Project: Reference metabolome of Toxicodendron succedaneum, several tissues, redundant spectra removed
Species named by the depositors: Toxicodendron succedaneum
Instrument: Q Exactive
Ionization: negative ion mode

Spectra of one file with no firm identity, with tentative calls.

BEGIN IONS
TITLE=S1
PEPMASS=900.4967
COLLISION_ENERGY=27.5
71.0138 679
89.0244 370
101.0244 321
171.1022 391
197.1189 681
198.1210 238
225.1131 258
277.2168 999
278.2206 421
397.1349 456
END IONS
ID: Low-mass fragments fit 101.0244 C4H5O3-, 89.0244 C3H5O3-, 71.0138 C3H3O2-. Possible markers: 89.0244 (lactate). Formula: undetermined. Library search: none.

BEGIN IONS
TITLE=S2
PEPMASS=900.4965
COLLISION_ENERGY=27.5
62.9852 388
69.9240 999
71.0139 355 C3H3O2-
75.0081 299 C2H3O3-
87.0091 280 C3H3O3-
113.0252 279 C5H5O3-
115.0034 326 C4H3O4-
171.1024 549 C9H15O3-
175.0244 613 C6H7O6-
277.2173 439 C18H29O2-
END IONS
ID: Tentative composition C45H74NO17-. (p = 0.69)

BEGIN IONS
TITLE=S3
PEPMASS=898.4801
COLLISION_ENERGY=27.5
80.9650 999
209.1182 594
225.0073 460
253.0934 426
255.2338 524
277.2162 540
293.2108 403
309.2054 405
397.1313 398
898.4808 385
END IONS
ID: Formula: undetermined. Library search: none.

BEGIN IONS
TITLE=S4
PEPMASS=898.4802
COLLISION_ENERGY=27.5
62.9851 351
71.0139 999 C3H3O2-
101.0247 381 C4H5O3-
171.1024 583 C9H15O3-
207.1031 450 C12H15O3-
225.1134 487 C12H17O4-
255.2334 592 C16H31O2-
256.2372 325
277.2167 354
344.8955 259
END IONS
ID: Tentative composition C45H72NO17-. (p = 0.70)

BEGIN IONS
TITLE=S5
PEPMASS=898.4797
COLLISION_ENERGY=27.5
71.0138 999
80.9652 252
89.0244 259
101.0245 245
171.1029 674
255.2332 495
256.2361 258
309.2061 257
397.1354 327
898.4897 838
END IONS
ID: Low-mass fragments fit 171.1029 C9H15O3-, 101.0245 C4H5O3-, 89.0244 C3H5O3-, 71.0138 C3H3O2-. Possible markers: 89.0244 (lactate). Formula: undetermined. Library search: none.

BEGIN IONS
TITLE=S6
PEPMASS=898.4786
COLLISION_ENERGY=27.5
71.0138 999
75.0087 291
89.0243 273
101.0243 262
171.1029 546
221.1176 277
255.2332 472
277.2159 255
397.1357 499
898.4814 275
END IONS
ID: Low-mass fragments fit 171.1029 C9H15O3-, 101.0243 C4H5O3-, 89.0243 C3H5O3-, 75.0087 C2H3O3-, 71.0138 C3H3O2-. Possible markers: 89.0243 (lactate). Formula: undetermined. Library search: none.

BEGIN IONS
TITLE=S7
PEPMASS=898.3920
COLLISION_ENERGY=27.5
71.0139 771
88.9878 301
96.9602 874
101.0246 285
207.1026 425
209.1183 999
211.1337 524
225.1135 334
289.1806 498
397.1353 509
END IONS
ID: Low-mass fragments fit 101.0246 C4H5O3-, 71.0139 C3H3O2-. Formula: undetermined. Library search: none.

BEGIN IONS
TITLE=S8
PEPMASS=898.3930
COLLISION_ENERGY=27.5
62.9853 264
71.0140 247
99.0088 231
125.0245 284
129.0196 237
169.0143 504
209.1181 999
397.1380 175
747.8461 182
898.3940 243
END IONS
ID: Low-mass fragments fit 129.0196 C5H5O4-, 125.0245 C6H5O3-, 99.0088 C4H3O3-, 71.0140 C3H3O2-. Formula: undetermined. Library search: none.

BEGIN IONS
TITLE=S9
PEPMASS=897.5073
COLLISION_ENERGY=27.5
71.0138 999 C3H3O2-
89.0244 238 C3H5O3-
101.0246 191 C4H5O3-
171.1027 500 C9H15O3-
201.1128 161 C10H17O4-
207.1023 214 C12H15O3-
225.1131 141 C12H17O4-
255.2327 771 C16H31O2-
397.1345 468 C15H25O12-
897.5064 188 precursor
END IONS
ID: C43H77O19-; most likely C43H78O19 as [M-H]-. No structure assigned. (p = 0.80)

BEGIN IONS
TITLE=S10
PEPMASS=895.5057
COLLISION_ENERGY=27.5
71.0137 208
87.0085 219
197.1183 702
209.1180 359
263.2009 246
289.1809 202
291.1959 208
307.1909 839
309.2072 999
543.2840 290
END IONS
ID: Low-mass fragments fit 87.0085 C3H3O3-, 71.0137 C3H3O2-. Formula: undetermined. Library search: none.

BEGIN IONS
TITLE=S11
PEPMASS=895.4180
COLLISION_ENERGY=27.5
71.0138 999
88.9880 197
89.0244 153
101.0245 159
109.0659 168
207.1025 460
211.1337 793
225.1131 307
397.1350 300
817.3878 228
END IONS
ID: Low-mass fragments fit 109.0659 C7H9O-, 101.0245 C4H5O3-, 89.0244 C3H5O3-, 71.0138 C3H3O2-. Possible markers: 89.0244 (lactate). Formula: undetermined. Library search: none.

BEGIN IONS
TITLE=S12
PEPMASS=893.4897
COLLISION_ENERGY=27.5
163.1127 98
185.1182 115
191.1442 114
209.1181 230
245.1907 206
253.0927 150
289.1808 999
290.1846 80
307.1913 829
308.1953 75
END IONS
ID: Low-mass fragments fit 163.1127 C11H15O-. Formula: undetermined. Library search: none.

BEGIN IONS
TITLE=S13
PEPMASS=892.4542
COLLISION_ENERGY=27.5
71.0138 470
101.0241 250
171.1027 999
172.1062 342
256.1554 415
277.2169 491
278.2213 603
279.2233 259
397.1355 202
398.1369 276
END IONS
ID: Low-mass fragments fit 171.1027 C9H15O3-, 101.0241 C4H5O3-, 71.0138 C3H3O2-. Formula: undetermined. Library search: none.

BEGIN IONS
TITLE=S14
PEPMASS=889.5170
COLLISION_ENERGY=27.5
71.0138 161 C3H3O2-
89.0245 131 C3H5O3-
101.0244 128 C4H5O3-
113.0245 76 C5H5O3-
209.1182 999 C12H17O3-
227.1288 117 C12H19O4-
281.2484 616 C18H33O2-
379.1244 71 C15H23O11-
397.1348 389 C15H25O12-
415.1453 92 C15H27O13-
END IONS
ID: Tentative composition C45H77O17-. (p = 0.54)

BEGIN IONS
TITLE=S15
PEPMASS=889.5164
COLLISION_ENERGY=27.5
71.0138 174 C3H3O2-
89.0245 129 C3H5O3-
101.0245 126 C4H5O3-
116.9286 95
209.1183 999 C12H17O3-
227.1289 127 C12H19O4-
281.2486 608 C18H33O2-
379.1246 75 C15H23O11-
397.1352 405 C15H25O12-
415.1459 83 C15H27O13-
END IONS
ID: Tentative composition C45H77O17-. (p = 0.54)
